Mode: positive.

Spectrum(title="S1", precursor_mz=209.1530, z="1+", x=[85.0278, 135.1156, 149.0950, 153.0539, 163.1109, 181.0994, 181.1205, 191.1054, 191.1421, 194.1068, 209.1520], ab=[1, 1, 1, 1, 1, 1, 1, 1, 1, 1, 100], label=["C4H5O2+", "C10H15+ (C3H6O2 lost)", "C10H13O+ (C3H8O lost)", "", "C11H15O+ (C2H6O lost)", "", "C11H17O2+ (C2H4 lost)", "", "C13H19O+ (H2O lost)", "", "C13H21O2+ precursor"])
-> Ion formula C13H21O2+; adduct and structure open. Retention 8.6 min.
Ranked candidates for C13H20O2 [M+H]+: C=CCC1(C(=O)OCC)CCC1C(=C)C (0.13); 2-(3,5-dimethylcyclohex-3-en-1-yl)-4-ethenyl-1,3-dioxolane, C=CC1COC(C2CC(C)=CC(C)C2)O1 (0.04); 3,3-diethyl-1-hydroxy-4,5,6,7-tetrahydro-3aH-inden-2-one, CCC1(CC)C(=O)C(O)=C2CCCCC21 (0.04); none of these (0.79)

Spectrum(title="S2", precursor_mz=726.4472, z="1+", x=[87.0433, 89.0589, 101.0589, 107.0693, 131.0692, 133.0850, 145.0848, 151.0956, 171.0999, 175.0953, 177.1109, 189.1109, 221.1372], ab=[13, 78, 10, 4, 6, 100, 8, 2, 3, 3, 23, 2, 3], label=["C4H7O2+", "C4H9O2+", "C5H9O2+", "C4H11O3+", "C6H11O3+", "C6H13O3+", "C7H13O3+", "", "", "", "C8H17O4+", "", ""])
-> Likely formula C31H64O17 ([M+NH4]+, ion C31H68NO17+). Likely class: Glycerolipids. Retention 4.2 min.
Ranked candidates for C31H64O17 [M+NH4]+: OCCOCCOCCOCCOCCOCCOCCOCC(O)COCCOCCOCCOCCOCCOCCOCCO (in silico) (0.07); OCCOCCOCCOCCOCCOCCOCCOCCOCC(O)COCCOCCOCCOCCOCCOCCO (in silico) (0.03); none of these (0.90)

Spectrum(title="S3", precursor_mz=784.4885, z="1+", x=[87.0433, 89.0589, 107.0692, 117.0904, 131.0694, 133.0850, 175.0954, 177.1108], ab=[18, 100, 5, 2, 8, 87, 4, 17], label=["C4H7O2+", "C4H9O2+ (piece *CCOCCO)", "C4H11O3+ (piece *OCCOCCO)", "", "C6H11O3+", "C6H13O3+ (piece *CCOCCOCCO)", "", "C8H17O4+ (piece *CCOCCOCCOCCO)"])
-> [M+NH4]+ of C34H70O18, probably HO-PEG17-OH, OCCOCCOCCOCCOCCOCCOCCOCCOCCOCCOCCOCCOCCOCCOCCOCCOCCO. Likely class: Organooxygen compounds. Retention 4.6 min.
Ranked candidates for C34H70O18 [M+NH4]+: HO-PEG17-OH, OCCOCCOCCOCCOCCOCCOCCOCCOCCOCCOCCOCCOCCOCCOCCOCCOCCO (0.87); none of these (0.13)

Spectrum(title="S4", precursor_mz=591.3577, z="1+", x=[62.0211, 87.0434, 89.0590, 107.0699, 131.0696, 133.0852, 177.1108, 251.1644], ab=[2, 13, 100, 3, 4, 81, 10, 3], label=["", "C4H7O2+", "C4H9O2+ (piece *CCOCCO)", "", "C6H11O3+", "C6H13O3+ (piece *CCOCCOCCO)", "C8H17O4+ (piece *CCOCCOCCOCCO)", ""])
-> [M+H]+ of C26H54O14, probably HO-PEG13-OH, OCCOCCOCCOCCOCCOCCOCCOCCOCCOCCOCCOCCOCCO. Likely class: Organooxygen compounds. Retention 4.2 min.
Ranked candidates for C26H54O14 [M+H]+: HO-PEG13-OH, OCCOCCOCCOCCOCCOCCOCCOCCOCCOCCOCCOCCOCCO (0.79); none of these (0.21)

Spectrum(title="S5", precursor_mz=481.3991, z="1+", x=[58.0647, 84.0802, 123.1162, 140.1427, 141.1460, 342.2624, 343.2656, 481.3976], ab=[9, 2, 5, 61, 7, 14, 3, 100], label=["C3H8N+", "", "C9H15+", "C9H18N+", "", "C19H36NO4+", "", "C28H53N2O4+ precursor"])
-> Likely formula C28H52N2O4 ([M+H]+, ion C28H53N2O4+). Likely class: Fatty Acyls. Retention 5.1 min.
Ranked candidates for C28H52N2O4 [M+H]+: Bis(2,2,6,6-tetramethyl-4-piperidyl)sebacate, CC1(C)CC(OC(=O)CCCCCCCCC(=O)OC2CC(C)(C)NC(C)(C)C2)CC(C)(C)N1 (0.30); CCCCCCCC(C(=O)OC1CC(C)(C)NC(C)(C)C1)C(=O)OC1CC(C)(C)NC(C)(C)C1 (0.04); none of these (0.66)

Spectrum(title="S6", precursor_mz=514.3204, z="1+", x=[89.0587, 122.1044, 128.9987, 131.0844, 133.0851, 182.1527, 197.1166, 201.1107, 215.1263, 231.0750, 259.1521, 277.1964, 303.1784, 305.1468, 347.2043, 351.1559, 364.0277, 386.2654, 386.7861, 426.1879, 466.5479, 482.3227, 496.1920, 503.9925, 514.3158], ab=[9, 2, 2, 5, 12, 8, 3, 3, 100, 3, 21, 3, 22, 3, 5, 4, 2, 5, 2, 2, 3, 2, 3, 3, 13], label=["C4H9O2+", "", "", "C10H11+", "C6H13O3+", "C11H20NO+", "", "", "C11H19O4+", "", "C13H23O5+", "", "", "", "", "", "", "", "", "", "", "", "", "", "C23H48NO11+ precursor"])
-> Likely formula C23H44O11 ([M+NH4]+, ion C23H48NO11+). Retention 5.9 min.
Ranked candidates for C23H44O11 [M+NH4]+: O=C(O)CCCCCCCC(=O)OCCOCCOCCOCCOCCOCCOCCO (in silico) (0.15); O=C(CCCCCCCC(=O)OCCOCCOCCOCCO)OCCOCCOCCO (in silico) (0.07); none of these (0.78)

Spectrum(title="S7", precursor_mz=946.5769, z="1+", x=[85.9737, 87.0435, 89.0588, 99.9044, 101.0596, 103.0173, 116.0804, 117.0907, 118.8664, 122.9998, 131.0693, 133.0848, 145.0844, 156.1266, 171.0042, 175.0956, 177.1107, 190.9076, 216.2158, 251.0625, 277.2791, 309.7747, 327.7945, 350.1506, 407.3846, 717.7617, 831.0706, 865.4651], ab=[4, 14, 78, 4, 7, 4, 4, 4, 4, 4, 5, 100, 5, 4, 4, 4, 23, 5, 5, 4, 4, 5, 4, 4, 4, 4, 5, 5], label=["", "C4H7O2+", "C4H9O2+", "", "C5H9O2+", "", "", "C6H13O2+", "", "", "C6H11O3+", "C6H13O3+", "C7H13O3+", "", "", "C8H15O4+", "C8H17O4+", "", "", "", "", "", "", "C25H20NO+", "C27H51O2+", "", "", ""])
-> Likely formula C41H84O22 ([M+NH4]+, ion C41H88NO22+). Retention 4.7 min.

Spectrum(title="S8", precursor_mz=415.2524, z="1+", x=[87.0434, 89.0591, 107.0696, 131.0696, 133.0852, 177.1111, 190.9054, 192.9025, 215.0884, 323.1641, 325.1789, 337.1419, 351.1580, 355.1529, 355.1889, 369.1684, 369.2050, 397.1595, 397.2058], ab=[5, 100, 4, 2, 80, 13, 3, 18, 7, 3, 2, 2, 4, 3, 2, 5, 2, 5, 4], label=["C4H7O2+", "C4H9O2+", "", "", "C6H13O3+", "C8H17O4+", "", "", "", "", "", "", "", "", "", "", "", "", ""])
-> Tentatively Nonaethylene glycol, OCCOCCOCCOCCOCCOCCOCCOCCOCCO (C18H38O10, [M+H]+). Likely class: Organooxygen compounds. Retention 5.4 min.
Ranked candidates for C18H38O10 [M+H]+: Nonaethylene glycol, OCCOCCOCCOCCOCCOCCOCCOCCOCCO (0.57); none of these (0.43)

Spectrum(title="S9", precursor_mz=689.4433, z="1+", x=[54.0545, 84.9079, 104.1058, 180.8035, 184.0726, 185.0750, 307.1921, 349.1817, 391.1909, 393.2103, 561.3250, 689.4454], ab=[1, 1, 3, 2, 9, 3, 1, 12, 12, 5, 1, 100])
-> Fragments with one fitting formula: 104.1058 C5H14NO+. Possible markers: 104.1058 (choline). Formula candidates: C35H62N4NaO8+ (78% of fragment height). Retention 8.4 min.

Spectrum(title="S10", precursor_mz=682.4202, z="1+", x=[87.0430, 89.0589, 101.0582, 131.0689, 133.0850, 145.0850, 177.1112, 547.2974], ab=[7, 67, 8, 4, 100, 9, 24, 5], label=["C4H7O2+", "C4H9O2+", "C5H9O2+", "", "C6H13O3+", "C7H13O3+", "C8H17O4+", ""])
-> Likely formula C29H60O16 ([M+NH4]+, ion C29H64NO16+). Retention 4.0 min.
Ranked candidates for C29H60O16 [M+NH4]+: OCCOCCOCCOCCOCCOCCOCCOCC(O)COCCOCCOCCOCCOCCOCCO (in silico) (0.09); COC(O)COCCOCCOCCOCCOCCOCCOCCOCCOCCOCCOCCOCCOCCO (0.05); OCCOCCOCCOCCOCCOCCOCC(O)CC(O)COCCOCCOCCOCCOCCOCCO (in silico) (0.03); none of these (0.83)

Spectrum(title="S11", precursor_mz=559.3728, z="1+", x=[523.3470, 541.3601, 542.3632, 559.3704], ab=[1, 25, 8, 100], label=["", "C32H49N2O5+ (H2O lost)", "", "C32H51N2O6+ precursor"])
-> Ion formula probably C32H51N2O6+. Retention 6.8 min.
Ranked candidates for C32H50N2O6 [M+H]+: CC1CC(C)CC(C)C(O)C(C#N)=CC=CCC(C2CCCC2C(=O)N2CCOCC2)OC(=O)CC(O)C(C)C1 (0.12); CC1(C)CC(C(CC(=O)O)NC(=O)CON=C2C=C3CCC4C(CCC5(C)C4CCC5(C)O)C3(C)CC2)CCO1 (0.04); none of these (0.84)

Spectrum(title="S12", precursor_mz=734.4519, z="1+", x=[87.0437, 89.0590, 125.0950, 133.0850, 177.1113, 197.1159, 215.1266, 241.1423, 259.1526, 303.1785, 347.2031], ab=[2, 16, 2, 13, 3, 2, 100, 5, 25, 16, 4], label=["", "C4H9O2+", "", "C6H13O3+", "", "", "C11H19O4+", "C13H21O4+", "C13H23O5+", "C15H27O6+", "C17H31O7+"])
-> Likely formula C33H64O16 ([M+NH4]+, ion C33H68NO16+). Retention 6.2 min.

Spectrum(title="S13", precursor_mz=311.1843, z="1+", x=[95.0844, 109.1002, 119.0843, 125.0948, 149.0947, 173.0941, 191.1060, 193.1222, 201.0899, 201.1256, 209.1157, 219.0998, 233.1526, 237.1088, 247.1678, 249.1828, 251.1042, 255.1196, 261.1472, 265.1580, 269.1531, 275.1625, 275.1978, 279.1571, 283.1674, 293.1506, 293.1737, 293.2101], ab=[4, 4, 3, 3, 5, 4, 5, 3, 8, 3, 9, 10, 6, 17, 18, 8, 5, 8, 4, 7, 5, 100, 6, 5, 8, 5, 25, 6], label=["", "", "", "", "C10H13O+", "", "C12H15O2+", "", "", "", "C12H17O3+", "", "C15H21O2+ (C2H6O3 lost)", "", "C16H23O2+ (CH2O2 + H2O lost)", "C16H25O2+ (CH2O3 lost)", "", "", "C16H21O3+ (CH6O2 lost)", "", "", "C17H23O3+ (2 H2O lost)", "", "C16H23O4+ (CH4O lost)", "", "", "C17H25O4+ (H2O lost)", ""])
-> Likely formula C17H26O5 ([M+H]+, ion C17H27O5+). Retention 7.7 min.

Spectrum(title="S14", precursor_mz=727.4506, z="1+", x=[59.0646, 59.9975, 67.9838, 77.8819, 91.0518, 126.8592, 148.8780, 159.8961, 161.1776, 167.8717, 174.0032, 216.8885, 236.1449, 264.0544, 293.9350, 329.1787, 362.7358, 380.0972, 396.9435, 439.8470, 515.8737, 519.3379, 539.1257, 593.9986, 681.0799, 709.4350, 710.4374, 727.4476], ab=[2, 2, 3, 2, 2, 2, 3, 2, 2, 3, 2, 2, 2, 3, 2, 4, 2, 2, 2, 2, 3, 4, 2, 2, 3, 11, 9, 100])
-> Ion formula probably C41H63N2O9+. This scan alone may not settle the call. Retention 7.3 min.

Spectrum(title="S15", precursor_mz=572.3626, z="1+", x=[89.0590, 133.0851, 229.1421, 273.1681, 317.1938, 361.2197], ab=[8, 9, 100, 17, 13, 4], label=["C4H9O2+", "C6H13O3+", "C12H21O4+", "C14H25O5+", "", ""])
-> Tentatively O=C(CCCCCCCCC(=O)OCCOCCOCCOCCO)OCCOCCOCCOCCO (C26H50O12, [M+NH4]+). Retention 6.4 min.
Ranked candidates for C26H50O12 [M+NH4]+: O=C(CCCCCCCCC(=O)OCCOCCOCCOCCO)OCCOCCOCCOCCO (0.67); none of these (0.33)

Spectrum(title="S16", precursor_mz=696.4362, z="1+", x=[50.0522, 55.9985, 69.0857, 73.9416, 80.0885, 87.0435, 89.0589, 107.0689, 131.0686, 133.0851, 158.1502, 177.1113, 247.2952, 307.1295, 326.8055, 433.8488, 494.9229], ab=[3, 3, 3, 3, 3, 14, 100, 6, 9, 91, 3, 20, 3, 3, 3, 3, 3], label=["", "", "", "", "", "C4H7O2+", "C4H9O2+ (piece *CCOCCO)", "C4H11O3+ (piece *OCCOCCO)", "C6H11O3+", "C6H13O3+ (piece *CCOCCOCCO)", "", "C8H17O4+ (piece *CCOCCOCCOCCO)", "", "", "", "", ""])
-> [M+NH4]+ of C30H62O16, probably HO-PEG15-OH, OCCOCCOCCOCCOCCOCCOCCOCCOCCOCCOCCOCCOCCOCCOCCO. Likely class: Organooxygen compounds. Retention 4.4 min.
Ranked candidates for C30H62O16 [M+NH4]+: HO-PEG15-OH, OCCOCCOCCOCCOCCOCCOCCOCCOCCOCCOCCOCCOCCOCCOCCO (0.88); none of these (0.12)

Spectrum(title="S17", precursor_mz=828.5154, z="1+", x=[87.0433, 89.0589, 117.0902, 131.0693, 133.0850, 175.0953, 177.1110, 221.1378], ab=[21, 100, 4, 7, 99, 5, 17, 2], label=["C4H7O2+", "C4H9O2+ (piece *CCOCCO)", "C6H13O2+", "C6H11O3+", "C6H13O3+ (piece *CCOCCOCCO)", "C8H15O4+", "C8H17O4+ (piece *CCOCCOCCOCCO)", ""])
-> [M+NH4]+ of C36H74O19, probably OCCOCCOCCOCCOCCOCCOCCOCCOCCOCCOCCOCCOCCOCCOCCOCCOCCOCCO. Likely class: Organooxygen compounds. Retention 4.7 min.
Ranked candidates for C36H74O19 [M+NH4]+: OCCOCCOCCOCCOCCOCCOCCOCCOCCOCCOCCOCCOCCOCCOCCOCCOCCOCCO (0.70); none of these (0.30)

Spectrum(title="S18", precursor_mz=399.2496, z="1+", x=[57.0694, 69.0692, 71.0850, 73.0642, 83.0848, 85.1005, 87.0435, 89.0590, 97.1005, 98.9835, 99.1160, 107.0695, 111.1161, 113.1319, 117.0902, 124.9991, 133.0852, 143.0096, 169.0252, 169.1942, 187.0357, 213.0514, 231.0617, 399.2551], ab=[15, 2, 31, 5, 4, 28, 3, 82, 6, 14, 4, 4, 4, 2, 5, 64, 84, 10, 39, 2, 22, 8, 100, 14], label=["C4H9+", "", "C5H11+", "C4H9O+", "", "C6H13+", "", "C4H9O2+", "C7H13+", "H4O4P+", "", "C4H11O3+", "C8H15+", "", "C6H13O2+", "C2H6O4P+", "C6H13O3+", "C2H8O5P+", "C4H10O5P+", "", "C4H12O6P+", "C6H14O6P+", "C6H16O7P+", ""])
-> Tentatively 2-[2-(2-dodecoxyethoxy)ethoxy]ethyl dihydrogen phosphate, CCCCCCCCCCCCOCCOCCOCCOP(=O)(O)O or a related isomer (C18H39O7P, [M+H]+). Retention 9.5 min.
Ranked candidates for C18H39O7P [M+H]+: 2-[2-(2-dodecoxyethoxy)ethoxy]ethyl dihydrogen phosphate, CCCCCCCCCCCCOCCOCCOCCOP(=O)(O)O (0.39); none of these (0.61)

Spectrum(title="S19", precursor_mz=666.4252, z="1+", x=[87.0432, 89.0589, 101.0587, 107.0698, 131.0701, 133.0850, 145.0851, 175.0955, 177.1109, 189.1115, 195.1230, 283.1742], ab=[9, 69, 8, 3, 4, 100, 11, 3, 25, 3, 2, 3], label=["C4H7O2+", "C4H9O2+", "C5H9O2+", "", "C6H11O3+", "C6H13O3+", "C7H13O3+", "", "C8H17O4+", "", "", ""])
-> Likely formula C29H60O15 ([M+NH4]+, ion C29H64NO15+). Likely class: Organooxygen compounds. Retention 3.9 min.
Ranked candidates for C29H60O15 [M+NH4]+: COCCOCCOCCOCCOCCOCCOCCOCCOCCOCCOCCOCCOCCOCCO (0.16); OCCOCCOCCOCCOCCOCCOCCCOCCOCCOCCOCCOCCOCCOCCO (in silico) (0.06); none of these (0.78)

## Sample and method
Source given for the study: environmental samples
Instrument: LTQ Orbitrap Elite
Study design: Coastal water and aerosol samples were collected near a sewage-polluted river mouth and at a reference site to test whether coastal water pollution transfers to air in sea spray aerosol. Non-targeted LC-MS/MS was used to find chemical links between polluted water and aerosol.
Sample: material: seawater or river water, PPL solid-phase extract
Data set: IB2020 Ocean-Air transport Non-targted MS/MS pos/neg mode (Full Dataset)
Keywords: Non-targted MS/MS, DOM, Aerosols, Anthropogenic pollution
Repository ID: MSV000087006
